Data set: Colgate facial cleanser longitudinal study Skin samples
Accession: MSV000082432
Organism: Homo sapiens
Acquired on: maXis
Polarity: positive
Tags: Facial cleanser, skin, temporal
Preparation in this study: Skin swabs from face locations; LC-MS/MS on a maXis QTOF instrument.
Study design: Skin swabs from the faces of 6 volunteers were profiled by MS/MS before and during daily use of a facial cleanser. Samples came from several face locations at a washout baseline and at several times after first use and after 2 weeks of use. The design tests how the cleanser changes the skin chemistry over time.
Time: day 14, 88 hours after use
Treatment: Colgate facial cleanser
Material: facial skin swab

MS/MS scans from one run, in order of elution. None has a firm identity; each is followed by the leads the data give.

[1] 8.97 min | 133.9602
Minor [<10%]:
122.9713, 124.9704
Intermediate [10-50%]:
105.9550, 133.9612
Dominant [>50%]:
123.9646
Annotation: Likely inorganic or metal-containing ion. A better scan would help confirm this.

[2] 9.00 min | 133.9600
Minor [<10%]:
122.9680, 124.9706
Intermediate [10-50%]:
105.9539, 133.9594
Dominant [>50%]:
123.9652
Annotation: Likely inorganic or metal-containing ion. A better scan would help confirm this.

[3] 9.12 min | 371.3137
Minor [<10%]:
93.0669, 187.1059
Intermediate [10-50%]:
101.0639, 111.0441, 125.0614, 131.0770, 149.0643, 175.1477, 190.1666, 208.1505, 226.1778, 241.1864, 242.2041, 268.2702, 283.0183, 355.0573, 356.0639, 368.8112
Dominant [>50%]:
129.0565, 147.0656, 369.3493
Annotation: Best ion formula, uncertain: C22H43O4+. Much of the strong signal is not assigned to this ion.

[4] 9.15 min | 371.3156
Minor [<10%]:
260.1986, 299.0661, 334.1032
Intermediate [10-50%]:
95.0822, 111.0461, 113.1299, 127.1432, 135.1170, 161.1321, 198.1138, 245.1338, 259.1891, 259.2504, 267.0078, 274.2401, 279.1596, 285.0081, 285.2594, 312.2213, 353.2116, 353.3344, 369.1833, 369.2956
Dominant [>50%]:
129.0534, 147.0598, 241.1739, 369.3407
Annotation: Best ion formula, uncertain: C22H43O4+. Much of the strong signal is not assigned to this ion.

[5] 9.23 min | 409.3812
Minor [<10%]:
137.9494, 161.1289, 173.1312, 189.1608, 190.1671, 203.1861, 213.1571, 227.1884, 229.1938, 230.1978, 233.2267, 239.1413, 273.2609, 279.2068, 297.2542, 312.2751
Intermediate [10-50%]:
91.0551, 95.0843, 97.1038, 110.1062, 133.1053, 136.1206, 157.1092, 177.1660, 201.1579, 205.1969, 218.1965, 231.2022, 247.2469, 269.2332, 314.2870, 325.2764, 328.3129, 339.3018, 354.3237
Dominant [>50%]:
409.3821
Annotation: Best ion formula, uncertain: C30H49+. A better scan would help confirm this.

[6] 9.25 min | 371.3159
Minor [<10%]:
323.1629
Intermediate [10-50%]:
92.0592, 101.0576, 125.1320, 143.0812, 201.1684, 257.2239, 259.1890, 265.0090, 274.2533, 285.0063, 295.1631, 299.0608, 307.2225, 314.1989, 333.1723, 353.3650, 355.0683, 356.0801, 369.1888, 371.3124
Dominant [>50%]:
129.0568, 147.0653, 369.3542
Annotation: Best ion formula, uncertain: C22H43O4+. Much of the strong signal is not assigned to this ion.

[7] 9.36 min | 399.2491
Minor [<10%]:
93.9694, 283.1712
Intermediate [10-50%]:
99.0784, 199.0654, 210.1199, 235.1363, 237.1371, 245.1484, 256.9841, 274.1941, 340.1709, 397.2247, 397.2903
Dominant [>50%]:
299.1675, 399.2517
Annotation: Composition C18H40O7P+; not identified further. A better scan would help confirm this. Much of the strong signal is not assigned to this ion.

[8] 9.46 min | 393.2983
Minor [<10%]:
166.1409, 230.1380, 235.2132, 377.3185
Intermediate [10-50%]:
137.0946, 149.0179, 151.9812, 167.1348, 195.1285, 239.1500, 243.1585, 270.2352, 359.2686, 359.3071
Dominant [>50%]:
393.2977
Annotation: Best ion formula, uncertain: C22H42NaO4+. Another ion of the same compound would help confirm this.

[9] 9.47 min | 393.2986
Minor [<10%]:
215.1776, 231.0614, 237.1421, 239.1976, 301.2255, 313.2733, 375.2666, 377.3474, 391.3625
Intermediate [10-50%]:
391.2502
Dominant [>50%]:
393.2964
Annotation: Best ion formula, uncertain: C22H42NaO4+. Another ion of the same compound would help confirm this.

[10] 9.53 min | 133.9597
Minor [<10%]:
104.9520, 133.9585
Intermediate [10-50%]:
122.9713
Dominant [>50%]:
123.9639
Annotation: Likely inorganic or metal-containing ion. A better scan would help confirm this.

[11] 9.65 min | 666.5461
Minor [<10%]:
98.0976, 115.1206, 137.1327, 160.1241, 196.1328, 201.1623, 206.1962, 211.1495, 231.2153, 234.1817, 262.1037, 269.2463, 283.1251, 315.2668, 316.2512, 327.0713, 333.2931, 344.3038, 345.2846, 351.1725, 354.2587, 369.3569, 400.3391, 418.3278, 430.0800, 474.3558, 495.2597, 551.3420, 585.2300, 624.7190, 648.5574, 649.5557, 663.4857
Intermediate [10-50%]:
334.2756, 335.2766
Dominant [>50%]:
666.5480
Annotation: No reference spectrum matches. No formula scored well. By mass alone: 137.1327 C10H17+, 98.0976 C6H12N+.

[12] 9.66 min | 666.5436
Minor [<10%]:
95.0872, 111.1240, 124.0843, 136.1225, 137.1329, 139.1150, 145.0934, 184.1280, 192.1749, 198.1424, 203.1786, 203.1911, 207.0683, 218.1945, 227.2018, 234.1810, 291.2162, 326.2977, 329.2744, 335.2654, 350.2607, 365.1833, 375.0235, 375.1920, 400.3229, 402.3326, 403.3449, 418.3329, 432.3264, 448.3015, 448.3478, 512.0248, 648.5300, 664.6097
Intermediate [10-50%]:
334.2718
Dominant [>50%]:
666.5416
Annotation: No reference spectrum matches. No formula scored well. Neutral losses: H2O to 648.5300. By mass alone: 137.1329 C10H17+.

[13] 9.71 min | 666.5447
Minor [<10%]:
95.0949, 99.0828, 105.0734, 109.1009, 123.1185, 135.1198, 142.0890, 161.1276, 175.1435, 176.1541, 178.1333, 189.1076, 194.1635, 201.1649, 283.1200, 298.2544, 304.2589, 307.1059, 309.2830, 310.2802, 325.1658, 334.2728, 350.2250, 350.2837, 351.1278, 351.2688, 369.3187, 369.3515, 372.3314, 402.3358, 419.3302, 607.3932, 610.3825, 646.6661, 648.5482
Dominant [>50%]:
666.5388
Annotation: Best ion formula, uncertain: C43H72NO4+.

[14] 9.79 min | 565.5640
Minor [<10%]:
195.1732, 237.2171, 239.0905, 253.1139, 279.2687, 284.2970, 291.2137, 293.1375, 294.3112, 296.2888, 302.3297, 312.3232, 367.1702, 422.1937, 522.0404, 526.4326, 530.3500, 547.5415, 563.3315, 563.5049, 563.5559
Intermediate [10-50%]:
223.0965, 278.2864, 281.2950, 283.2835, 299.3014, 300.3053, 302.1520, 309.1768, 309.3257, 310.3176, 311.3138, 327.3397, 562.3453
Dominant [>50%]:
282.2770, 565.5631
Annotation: Composition C36H73N2O2+; not identified further. A better scan would help confirm this.

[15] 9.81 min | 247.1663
Intermediate [10-50%]:
165.1215, 175.0959
Dominant [>50%]:
124.0872 [C6H10N3+]
Annotation: Composition C12H19N6+; not identified further. A better scan would help confirm this.
